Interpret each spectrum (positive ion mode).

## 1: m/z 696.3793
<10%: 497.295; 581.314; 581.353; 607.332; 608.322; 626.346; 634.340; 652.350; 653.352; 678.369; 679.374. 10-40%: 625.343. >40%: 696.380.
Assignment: Likely formula C31H55N5O11 ([M+Na]+, ion C31H55N5NaO11+). Another ion of the same compound would help confirm this. Confidence 0.81. Elutes at 4.0 min.
Peaks:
- m/z 581.314 C26H46N4NaO9+
- m/z 634.340 C29H49N5NaO9+ (C2H6O2 lost)
- m/z 652.350 C29H51N5NaO10+ (C2H4O lost)
- m/z 678.369 C31H53N5NaO10+ (H2O lost)
- m/z 696.380 C31H55N5NaO11+ precursor

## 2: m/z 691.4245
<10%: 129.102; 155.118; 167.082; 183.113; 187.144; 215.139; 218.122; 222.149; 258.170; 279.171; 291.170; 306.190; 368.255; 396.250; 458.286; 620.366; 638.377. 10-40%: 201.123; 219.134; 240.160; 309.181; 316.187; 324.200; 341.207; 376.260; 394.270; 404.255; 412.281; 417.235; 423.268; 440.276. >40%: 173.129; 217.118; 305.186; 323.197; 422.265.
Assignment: Ion formula probably C31H59N6O11+. Another ion of the same compound would help confirm this. Confidence 0.76. Elutes at 4.0 min.
Peaks:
- m/z 129.102 C6H13N2O+
- m/z 155.118 C8H15N2O+
- m/z 167.082 C8H11N2O2+
- m/z 173.129 C8H17N2O2+
- m/z 183.113 C9H15N2O2+
- m/z 187.144 C9H19N2O2+
- m/z 215.139 C10H19N2O3+
- m/z 222.149 C13H20NO2+
- m/z 240.160 C13H22NO3+
- m/z 279.171 C15H23N2O3+
- m/z 291.170 C16H23N2O3+
- m/z 305.186 C17H25N2O3+
- m/z 316.187 C14H26N3O5+
- m/z 368.255 C19H34N3O4+
- m/z 376.260 C21H34N3O3+
- m/z 394.270 C21H36N3O4+
- m/z 396.250 C20H34N3O5+
- m/z 404.255 C24H36O5+•
- m/z 412.281 C21H38N3O5+
- m/z 422.265 C22H36N3O5+
- m/z 440.276 C22H38N3O6+
- m/z 458.286 C22H40N3O7+
- m/z 620.366 C31H50N5O8+ (H9NO3 lost)
- m/z 638.377 C31H52N5O9+ (2 H2O + NH3 lost)

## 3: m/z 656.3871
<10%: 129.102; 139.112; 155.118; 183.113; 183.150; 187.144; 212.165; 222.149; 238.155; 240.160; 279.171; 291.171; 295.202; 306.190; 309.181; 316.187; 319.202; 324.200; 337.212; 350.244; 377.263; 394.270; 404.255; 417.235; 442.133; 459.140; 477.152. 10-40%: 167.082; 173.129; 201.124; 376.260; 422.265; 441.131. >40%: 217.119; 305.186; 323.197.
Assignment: Likely formula C31H53N5O10 ([M+H]+, ion C31H54N5O10+). Confidence 0.82. Elutes at 4.0 min.
Peaks:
- m/z 129.102 C6H13N2O+
- m/z 155.118 C8H15N2O+
- m/z 167.082 C8H11N2O2+
- m/z 173.129 C8H17N2O2+
- m/z 187.144 C9H19N2O2+
- m/z 217.119 C9H17N2O4+
- m/z 222.149 C13H20NO2+
- m/z 238.155 C12H20N3O2+
- m/z 240.160 C13H22NO3+
- m/z 279.171 C15H23N2O3+
- m/z 291.171 C16H23N2O3+
- m/z 305.186 C17H25N2O3+
- m/z 309.181 C16H25N2O4+
- m/z 316.187 C14H26N3O5+
- m/z 319.202 C18H27N2O3+
- m/z 323.197 C17H27N2O4+
- m/z 376.260 C21H34N3O3+
- m/z 394.270 C21H36N3O4+
- m/z 404.255 C22H34N3O4+
- m/z 422.265 C22H36N3O5+

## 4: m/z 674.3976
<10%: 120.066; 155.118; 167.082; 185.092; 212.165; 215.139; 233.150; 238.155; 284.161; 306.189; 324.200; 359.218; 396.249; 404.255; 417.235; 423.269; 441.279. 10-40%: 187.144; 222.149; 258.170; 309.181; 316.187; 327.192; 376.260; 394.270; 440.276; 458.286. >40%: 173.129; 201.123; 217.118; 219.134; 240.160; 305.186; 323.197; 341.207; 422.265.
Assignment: Likely formula C31H55N5O11 ([M+H]+, ion C31H56N5O11+). Confidence 0.87. Elutes at 4.1 min.
Peaks:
- m/z 120.066 C4H10NO3+
- m/z 155.118 C8H15N2O+
- m/z 167.082 C8H11N2O2+
- m/z 173.129 C8H17N2O2+
- m/z 185.092 C8H13N2O3+
- m/z 187.144 C9H19N2O2+
- m/z 212.165 C12H22NO2+
- m/z 215.139 C10H19N2O3+
- m/z 217.118 C9H17N2O4+
- m/z 219.134 C9H19N2O4+
- m/z 222.149 C13H20NO2+
- m/z 233.150 C10H21N2O4+
- m/z 238.155 C12H20N3O2+
- m/z 240.160 C13H22NO3+
- m/z 284.161 C13H22N3O4+
- m/z 305.186 C17H25N2O3+
- m/z 309.181 C16H25N2O4+
- m/z 316.187 C14H26N3O5+
- m/z 323.197 C17H27N2O4+
- m/z 327.192 C16H27N2O5+
- m/z 341.207 C17H29N2O5+
- m/z 359.218 C17H31N2O6+
- m/z 376.260 C21H34N3O3+
- m/z 394.270 C21H36N3O4+
- m/z 396.249 C20H34N3O5+
- m/z 404.255 C22H34N3O4+
- m/z 422.265 C22H36N3O5+
- m/z 440.276 C22H38N3O6+
- m/z 458.286 C22H40N3O7+

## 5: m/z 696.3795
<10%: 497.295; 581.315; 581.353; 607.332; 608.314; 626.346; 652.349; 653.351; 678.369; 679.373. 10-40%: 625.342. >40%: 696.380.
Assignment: Likely formula C31H55N5O11 ([M+Na]+, ion C31H55N5NaO11+). Another ion of the same compound would help confirm this. Confidence 0.81. Elutes at 4.1 min.
Peaks:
- m/z 581.315 C26H46N4NaO9+
- m/z 608.314 C28H47N3NaO10+ (C3H8N2O lost)
- m/z 652.349 C29H51N5NaO10+ (C2H4O lost)
- m/z 678.369 C31H53N5NaO10+ (H2O lost)
- m/z 696.380 C31H55N5NaO11+ precursor

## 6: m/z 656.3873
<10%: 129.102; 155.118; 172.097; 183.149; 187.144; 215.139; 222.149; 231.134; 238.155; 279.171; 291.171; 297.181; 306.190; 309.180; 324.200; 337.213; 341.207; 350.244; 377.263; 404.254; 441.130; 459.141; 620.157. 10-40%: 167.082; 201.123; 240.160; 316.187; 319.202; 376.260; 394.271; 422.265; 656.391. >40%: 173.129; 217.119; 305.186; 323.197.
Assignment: Likely formula C31H53N5O10 ([M+H]+, ion C31H54N5O10+). Confidence 0.82. Elutes at 4.1 min.
Peaks:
- m/z 129.102 C6H13N2O+
- m/z 155.118 C8H15N2O+
- m/z 167.082 C8H11N2O2+
- m/z 172.097 C8H14NO3+
- m/z 173.129 C8H17N2O2+
- m/z 187.144 C9H19N2O2+
- m/z 215.139 C10H19N2O3+
- m/z 217.119 C9H17N2O4+
- m/z 222.149 C13H20NO2+
- m/z 231.134 C10H19N2O4+
- m/z 238.155 C12H20N3O2+
- m/z 240.160 C13H22NO3+
- m/z 279.171 C15H23N2O3+
- m/z 291.171 C16H23N2O3+
- m/z 305.186 C17H25N2O3+
- m/z 309.180 C16H25N2O4+
- m/z 316.187 C14H26N3O5+
- m/z 319.202 C18H27N2O3+
- m/z 323.197 C17H27N2O4+
- m/z 337.213 C18H29N2O4+
- m/z 350.244 C19H32N3O3+
- m/z 376.260 C21H34N3O3+
- m/z 394.271 C21H36N3O4+
- m/z 404.254 C22H34N3O4+
- m/z 422.265 C22H36N3O5+
- m/z 656.391 C31H54N5O10+ precursor

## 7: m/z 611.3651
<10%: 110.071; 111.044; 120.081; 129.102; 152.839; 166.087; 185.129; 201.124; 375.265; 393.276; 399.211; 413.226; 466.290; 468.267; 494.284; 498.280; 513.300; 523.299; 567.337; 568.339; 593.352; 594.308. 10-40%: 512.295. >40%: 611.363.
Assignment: Ion formula probably C28H52N4NaO9+. Confidence 0.58. Elutes at 4.1 min.
Peaks:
- m/z 110.071 C5H8N3+
- m/z 120.081 C8H10N+
- m/z 129.102 C6H13N2O+
- m/z 166.087 C9H12NO2+
- m/z 185.129 C9H17N2O2+
- m/z 468.267 C21H39N3NaO7+
- m/z 593.352 C28H50N4NaO8+ (H2O lost)
- m/z 611.363 C28H52N4NaO9+ precursor

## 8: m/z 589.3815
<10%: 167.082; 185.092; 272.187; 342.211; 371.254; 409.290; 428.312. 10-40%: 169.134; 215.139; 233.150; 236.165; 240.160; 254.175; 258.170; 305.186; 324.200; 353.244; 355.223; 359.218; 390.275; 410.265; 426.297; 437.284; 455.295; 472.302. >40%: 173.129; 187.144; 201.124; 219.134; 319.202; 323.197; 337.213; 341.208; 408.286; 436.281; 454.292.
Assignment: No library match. Formula candidates: C28H53N4O9+ 0.16. Fragments with one fitting formula: 169.134 C9H17N2O+, 167.082 C8H11N2O2+. Elutes at 4.1 min.

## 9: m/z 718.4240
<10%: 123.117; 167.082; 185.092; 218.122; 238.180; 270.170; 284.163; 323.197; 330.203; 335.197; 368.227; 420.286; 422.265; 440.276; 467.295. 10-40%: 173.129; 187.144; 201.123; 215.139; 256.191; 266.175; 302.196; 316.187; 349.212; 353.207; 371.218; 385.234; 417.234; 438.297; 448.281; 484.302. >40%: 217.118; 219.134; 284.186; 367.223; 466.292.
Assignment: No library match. Formula candidates: C33H60N5O12+ 0.11. Fragments with one fitting formula: 173.129 C8H17N2O2+, 167.082 C8H11N2O2+. Elutes at 4.2 min.

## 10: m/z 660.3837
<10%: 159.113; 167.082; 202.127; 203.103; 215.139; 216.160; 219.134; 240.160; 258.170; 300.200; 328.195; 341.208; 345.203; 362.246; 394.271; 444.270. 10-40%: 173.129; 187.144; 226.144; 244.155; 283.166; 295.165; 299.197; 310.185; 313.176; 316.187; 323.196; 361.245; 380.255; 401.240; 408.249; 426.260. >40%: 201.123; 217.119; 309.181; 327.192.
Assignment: Likely formula C30H53N5O11 ([M+H]+, ion C30H54N5O11+). Confidence 0.76. Elutes at 4.2 min.
Peaks:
- m/z 159.113 C7H15N2O2+
- m/z 167.082 C8H11N2O2+
- m/z 173.129 C8H17N2O2+
- m/z 187.144 C9H19N2O2+
- m/z 203.103 C8H15N2O4+
- m/z 215.139 C10H19N2O3+
- m/z 216.160 C11H22NO3+
- m/z 217.119 C9H17N2O4+
- m/z 219.134 C9H19N2O4+
- m/z 226.144 C12H20NO3+
- m/z 240.160 C13H22NO3+
- m/z 283.166 C14H23N2O4+
- m/z 295.165 C15H23N2O4+
- m/z 299.197 C15H27N2O4+
- m/z 309.181 C16H25N2O4+
- m/z 313.176 C15H25N2O5+
- m/z 316.187 C14H26N3O5+
- m/z 323.196 C17H27N2O4+
- m/z 327.192 C16H27N2O5+
- m/z 341.208 C17H29N2O5+
- m/z 345.203 C16H29N2O6+
- m/z 361.245 C16H33N4O5+
- m/z 380.255 C20H34N3O4+
- m/z 394.271 C21H36N3O4+
- m/z 408.249 C21H34N3O5+
- m/z 426.260 C21H36N3O6+
- m/z 444.270 C21H38N3O7+

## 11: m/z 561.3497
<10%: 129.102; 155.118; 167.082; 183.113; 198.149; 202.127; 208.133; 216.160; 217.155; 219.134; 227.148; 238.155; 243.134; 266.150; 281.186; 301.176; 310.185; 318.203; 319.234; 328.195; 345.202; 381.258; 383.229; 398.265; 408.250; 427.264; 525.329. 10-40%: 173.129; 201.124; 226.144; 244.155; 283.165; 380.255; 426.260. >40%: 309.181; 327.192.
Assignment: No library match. Formula candidates: C26H49N4O9+ 0.18. Fragments with one fitting formula: 167.082 C8H11N2O2+. Elutes at 4.2 min.

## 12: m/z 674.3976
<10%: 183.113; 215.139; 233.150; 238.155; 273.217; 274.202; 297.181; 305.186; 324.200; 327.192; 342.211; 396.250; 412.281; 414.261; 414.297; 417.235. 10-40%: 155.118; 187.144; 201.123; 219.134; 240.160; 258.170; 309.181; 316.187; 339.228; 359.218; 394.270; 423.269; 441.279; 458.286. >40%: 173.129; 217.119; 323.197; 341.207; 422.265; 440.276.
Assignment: Likely formula C31H55N5O11 ([M+H]+, ion C31H56N5O11+). Confidence 0.87. Elutes at 4.2 min.
Peaks:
- m/z 155.118 C8H15N2O+
- m/z 173.129 C8H17N2O2+
- m/z 183.113 C9H15N2O2+
- m/z 187.144 C9H19N2O2+
- m/z 215.139 C10H19N2O3+
- m/z 217.119 C9H17N2O4+
- m/z 219.134 C9H19N2O4+
- m/z 233.150 C10H21N2O4+
- m/z 238.155 C12H20N3O2+
- m/z 240.160 C13H22NO3+
- m/z 273.217 C14H29N2O3+
- m/z 297.181 C15H25N2O4+
- m/z 305.186 C17H25N2O3+
- m/z 309.181 C16H25N2O4+
- m/z 316.187 C14H26N3O5+
- m/z 323.197 C17H27N2O4+
- m/z 327.192 C16H27N2O5+
- m/z 339.228 C18H31N2O4+
- m/z 341.207 C17H29N2O5+
- m/z 359.218 C17H31N2O6+
- m/z 394.270 C21H36N3O4+
- m/z 396.250 C20H34N3O5+
- m/z 412.281 C21H38N3O5+
- m/z 414.261 C20H36N3O6+
- m/z 414.297 C21H40N3O5+
- m/z 422.265 C22H36N3O5+
- m/z 440.276 C22H38N3O6+
- m/z 458.286 C22H40N3O7+

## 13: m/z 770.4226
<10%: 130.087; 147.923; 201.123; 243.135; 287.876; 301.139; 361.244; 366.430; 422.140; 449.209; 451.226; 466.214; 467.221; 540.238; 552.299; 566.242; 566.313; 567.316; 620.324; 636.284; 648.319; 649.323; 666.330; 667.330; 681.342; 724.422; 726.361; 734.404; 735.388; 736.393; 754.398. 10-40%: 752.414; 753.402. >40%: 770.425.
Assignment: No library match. No formula scored well. Precursor loses H2O to 752.414, H2O + NH3 to 735.388. Elutes at 4.2 min.

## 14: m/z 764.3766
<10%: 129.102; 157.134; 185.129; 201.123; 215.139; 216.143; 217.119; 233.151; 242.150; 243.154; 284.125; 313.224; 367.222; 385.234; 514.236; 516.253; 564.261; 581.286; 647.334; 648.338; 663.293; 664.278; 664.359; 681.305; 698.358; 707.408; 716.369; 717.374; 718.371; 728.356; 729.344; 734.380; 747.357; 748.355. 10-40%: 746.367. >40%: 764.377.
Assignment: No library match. No formula scored well. Precursor loses H2O to 746.367, 2 H2O to 728.356. Fragments with one fitting formula: 157.134 C8H17N2O+, 129.102 C6H13N2O+. Elutes at 4.2 min.

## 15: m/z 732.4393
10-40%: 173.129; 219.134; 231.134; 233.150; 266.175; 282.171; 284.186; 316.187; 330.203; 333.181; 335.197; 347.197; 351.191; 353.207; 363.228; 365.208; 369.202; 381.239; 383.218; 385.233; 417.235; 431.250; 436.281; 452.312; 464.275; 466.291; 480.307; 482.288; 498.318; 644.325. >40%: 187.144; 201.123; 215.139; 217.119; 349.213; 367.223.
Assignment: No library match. No formula scored well. Elutes at 4.2 min.

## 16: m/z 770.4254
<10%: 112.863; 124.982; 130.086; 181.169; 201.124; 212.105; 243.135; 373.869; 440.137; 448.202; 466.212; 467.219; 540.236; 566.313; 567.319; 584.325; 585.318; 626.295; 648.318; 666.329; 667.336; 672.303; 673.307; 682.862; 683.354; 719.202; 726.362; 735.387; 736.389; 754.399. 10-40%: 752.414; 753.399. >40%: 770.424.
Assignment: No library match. No formula scored well. Precursor loses NH3 to 753.399, H2O to 752.414, H2O + NH3 to 735.387. Fragments with one fitting formula: 130.086 C6H12NO2+. Elutes at 4.2 min.

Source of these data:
Organism or sample type: Streptomyces sp.
MS platform: Q Exactive
Medium: ISP-2 agar
Method: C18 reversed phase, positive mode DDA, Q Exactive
Material: culture extract
Extract: methanol
Time: 14 days
Study: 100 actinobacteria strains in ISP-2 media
